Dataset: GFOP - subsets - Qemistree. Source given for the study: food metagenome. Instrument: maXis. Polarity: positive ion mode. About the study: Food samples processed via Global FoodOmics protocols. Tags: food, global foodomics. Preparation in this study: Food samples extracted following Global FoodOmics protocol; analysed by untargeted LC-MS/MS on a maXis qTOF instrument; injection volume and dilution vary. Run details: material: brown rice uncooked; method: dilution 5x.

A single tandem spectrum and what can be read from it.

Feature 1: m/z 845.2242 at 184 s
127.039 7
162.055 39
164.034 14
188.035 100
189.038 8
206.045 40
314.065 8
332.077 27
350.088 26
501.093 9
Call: By mass alone: 164.034 C8H6NO3+, 127.039 C6H7O3+.
